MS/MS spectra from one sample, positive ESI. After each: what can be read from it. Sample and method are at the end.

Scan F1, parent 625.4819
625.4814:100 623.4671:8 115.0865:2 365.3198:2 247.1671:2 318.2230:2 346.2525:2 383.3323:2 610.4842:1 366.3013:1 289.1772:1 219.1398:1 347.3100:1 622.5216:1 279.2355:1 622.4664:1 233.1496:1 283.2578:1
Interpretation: Tentative composition C40H65O5+. This scan alone may not settle the call. RT = 758 s

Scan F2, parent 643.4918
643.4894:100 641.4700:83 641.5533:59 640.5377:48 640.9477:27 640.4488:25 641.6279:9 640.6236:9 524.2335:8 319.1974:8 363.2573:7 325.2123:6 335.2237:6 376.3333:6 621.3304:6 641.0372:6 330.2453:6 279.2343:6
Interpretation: Tentative composition C38H68NaO6+. RT = 759 s

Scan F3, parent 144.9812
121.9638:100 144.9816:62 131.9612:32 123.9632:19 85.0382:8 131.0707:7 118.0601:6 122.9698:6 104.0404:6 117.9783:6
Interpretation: Reads as inorganic or metal-containing ion. RT = 760 s

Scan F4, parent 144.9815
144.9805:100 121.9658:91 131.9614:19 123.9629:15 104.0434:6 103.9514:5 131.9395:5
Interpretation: Reads as inorganic or metal-containing ion. RT = 761 s

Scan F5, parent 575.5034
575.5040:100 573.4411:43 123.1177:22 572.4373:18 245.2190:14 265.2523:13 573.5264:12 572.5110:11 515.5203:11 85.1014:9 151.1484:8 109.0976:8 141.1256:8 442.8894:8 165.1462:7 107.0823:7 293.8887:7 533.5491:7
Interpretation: Tentative composition C37H67O4+. The call may need more than this one scan. RT = 763 s

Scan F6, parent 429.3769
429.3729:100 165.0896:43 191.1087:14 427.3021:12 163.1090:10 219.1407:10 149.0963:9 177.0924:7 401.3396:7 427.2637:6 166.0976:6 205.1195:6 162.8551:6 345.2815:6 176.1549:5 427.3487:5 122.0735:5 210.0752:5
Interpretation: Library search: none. No confident formula. By mass alone: 149.0963 C10H13O+. RT = 765 s

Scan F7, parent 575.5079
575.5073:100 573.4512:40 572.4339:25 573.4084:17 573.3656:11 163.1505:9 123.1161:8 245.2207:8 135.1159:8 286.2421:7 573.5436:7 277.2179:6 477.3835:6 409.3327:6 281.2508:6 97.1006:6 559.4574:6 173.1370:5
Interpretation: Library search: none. No confident formula. By mass alone: 135.1159 C10H15+, 123.1161 C9H15+, 97.1006 C7H13+. RT = 765 s

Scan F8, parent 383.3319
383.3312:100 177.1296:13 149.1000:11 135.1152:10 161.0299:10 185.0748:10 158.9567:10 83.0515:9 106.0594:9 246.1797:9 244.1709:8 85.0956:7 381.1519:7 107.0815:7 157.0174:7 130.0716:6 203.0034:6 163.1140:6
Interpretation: Tentative composition C27H43O+. This scan alone may not settle the call. RT = 770 s

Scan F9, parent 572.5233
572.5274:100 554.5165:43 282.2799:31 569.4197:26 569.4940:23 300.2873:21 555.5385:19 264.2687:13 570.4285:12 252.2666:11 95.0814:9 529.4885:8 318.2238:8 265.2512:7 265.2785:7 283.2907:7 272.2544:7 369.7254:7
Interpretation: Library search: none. No confident formula. RT = 771 s

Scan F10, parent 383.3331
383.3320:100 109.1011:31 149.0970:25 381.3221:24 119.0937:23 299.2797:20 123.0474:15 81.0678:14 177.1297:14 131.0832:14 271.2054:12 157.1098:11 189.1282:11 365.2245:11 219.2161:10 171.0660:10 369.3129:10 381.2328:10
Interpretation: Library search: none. No confident formula. By mass alone: 171.0660 C9H7N4+, 109.1011 C8H13+. RT = 772 s

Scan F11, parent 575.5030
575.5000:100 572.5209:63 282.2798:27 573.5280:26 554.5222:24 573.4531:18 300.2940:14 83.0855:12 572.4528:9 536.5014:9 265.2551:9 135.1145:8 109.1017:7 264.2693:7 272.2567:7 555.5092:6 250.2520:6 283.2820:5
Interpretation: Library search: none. No confident formula. By mass alone: 109.1017 C8H13+, 83.0855 C6H11+. RT = 773 s

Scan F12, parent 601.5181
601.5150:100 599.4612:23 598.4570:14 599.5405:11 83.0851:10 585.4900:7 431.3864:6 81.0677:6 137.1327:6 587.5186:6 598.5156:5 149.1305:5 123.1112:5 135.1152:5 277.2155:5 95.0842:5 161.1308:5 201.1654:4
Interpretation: Tentative composition C39H69O4+. This scan alone may not settle the call. RT = 775 s

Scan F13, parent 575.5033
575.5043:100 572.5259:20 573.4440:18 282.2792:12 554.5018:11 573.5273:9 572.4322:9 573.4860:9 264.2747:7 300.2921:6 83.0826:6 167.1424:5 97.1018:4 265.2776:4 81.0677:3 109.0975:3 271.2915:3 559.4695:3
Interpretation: Tentative composition C37H67O4+. The call may need more than this one scan. RT = 775 s

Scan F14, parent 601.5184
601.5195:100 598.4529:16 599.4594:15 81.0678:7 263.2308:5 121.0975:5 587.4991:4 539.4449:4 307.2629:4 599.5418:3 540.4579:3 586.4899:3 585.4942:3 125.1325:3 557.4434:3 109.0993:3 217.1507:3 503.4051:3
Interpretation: Tentative composition C39H69O4+. This scan alone may not settle the call. RT = 776 s

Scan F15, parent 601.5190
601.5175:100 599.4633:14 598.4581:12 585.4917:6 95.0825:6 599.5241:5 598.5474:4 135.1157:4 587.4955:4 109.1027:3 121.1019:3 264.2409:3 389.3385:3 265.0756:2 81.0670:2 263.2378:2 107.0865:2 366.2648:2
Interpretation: Tentative composition C39H69O4+. This scan alone may not settle the call. RT = 777 s

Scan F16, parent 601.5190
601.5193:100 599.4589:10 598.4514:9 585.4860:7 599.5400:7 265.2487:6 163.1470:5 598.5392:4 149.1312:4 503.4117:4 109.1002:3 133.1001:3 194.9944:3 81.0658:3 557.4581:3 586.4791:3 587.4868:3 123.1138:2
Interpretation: Tentative composition C39H69O4+. This scan alone may not settle the call. RT = 778 s

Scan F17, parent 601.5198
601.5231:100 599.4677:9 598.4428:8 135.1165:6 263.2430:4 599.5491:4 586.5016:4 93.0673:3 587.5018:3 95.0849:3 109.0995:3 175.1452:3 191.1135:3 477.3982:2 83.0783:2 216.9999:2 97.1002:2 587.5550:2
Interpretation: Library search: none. No confident formula. By mass alone: 135.1165 C10H15+, 97.1002 C7H13+, 95.0849 C7H11+. RT = 782 s

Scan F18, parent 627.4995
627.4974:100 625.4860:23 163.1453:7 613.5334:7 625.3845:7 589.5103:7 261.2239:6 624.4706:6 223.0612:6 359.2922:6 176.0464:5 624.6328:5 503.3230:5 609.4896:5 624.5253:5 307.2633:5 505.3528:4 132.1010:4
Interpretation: Tentative composition C38H68NaO5+. This scan alone may not settle the call. RT = 787 s

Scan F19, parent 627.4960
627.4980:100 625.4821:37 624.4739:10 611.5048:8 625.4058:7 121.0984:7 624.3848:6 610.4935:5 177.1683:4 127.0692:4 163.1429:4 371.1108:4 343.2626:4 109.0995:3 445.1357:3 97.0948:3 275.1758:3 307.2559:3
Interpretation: Tentative composition C40H67O5+. This scan alone may not settle the call. RT = 788 s

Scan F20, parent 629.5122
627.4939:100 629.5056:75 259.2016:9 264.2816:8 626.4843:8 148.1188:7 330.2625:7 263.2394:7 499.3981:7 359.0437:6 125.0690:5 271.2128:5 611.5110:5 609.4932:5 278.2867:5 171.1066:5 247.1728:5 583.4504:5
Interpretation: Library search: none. Tentative formulas, best first: C35H69N2O7+, score 0.14. RT = 789 s

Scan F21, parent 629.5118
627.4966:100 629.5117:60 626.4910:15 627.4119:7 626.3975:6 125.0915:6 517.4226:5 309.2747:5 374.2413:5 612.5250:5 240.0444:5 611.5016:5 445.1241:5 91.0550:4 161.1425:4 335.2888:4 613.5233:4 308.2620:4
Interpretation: Tentative composition C38H70NaO5+. Another ion of the same compound would help confirm this. RT = 790 s

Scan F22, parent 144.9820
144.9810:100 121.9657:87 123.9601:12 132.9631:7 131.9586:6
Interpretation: Reads as inorganic or metal-containing ion. RT = 791 s

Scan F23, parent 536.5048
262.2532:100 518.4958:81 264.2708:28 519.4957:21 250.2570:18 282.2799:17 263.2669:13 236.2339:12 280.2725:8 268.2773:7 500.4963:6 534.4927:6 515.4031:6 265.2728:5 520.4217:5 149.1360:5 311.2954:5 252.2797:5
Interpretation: Probably Cer 34:2;O2, C34H65NO3, as [M+H]+. RT = 791 s

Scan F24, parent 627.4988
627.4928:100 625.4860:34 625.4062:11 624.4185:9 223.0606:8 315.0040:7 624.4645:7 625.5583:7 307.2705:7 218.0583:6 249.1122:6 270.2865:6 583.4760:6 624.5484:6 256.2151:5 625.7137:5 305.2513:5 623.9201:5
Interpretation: Tentative composition C40H67O5+. This scan alone may not settle the call. RT = 791 s

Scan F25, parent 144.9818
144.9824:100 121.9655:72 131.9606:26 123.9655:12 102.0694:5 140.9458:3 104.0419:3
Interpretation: Reads as inorganic or metal-containing ion. RT = 792 s

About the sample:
Sample origin: Mus musculus
Mass spectrometer: maXis
Study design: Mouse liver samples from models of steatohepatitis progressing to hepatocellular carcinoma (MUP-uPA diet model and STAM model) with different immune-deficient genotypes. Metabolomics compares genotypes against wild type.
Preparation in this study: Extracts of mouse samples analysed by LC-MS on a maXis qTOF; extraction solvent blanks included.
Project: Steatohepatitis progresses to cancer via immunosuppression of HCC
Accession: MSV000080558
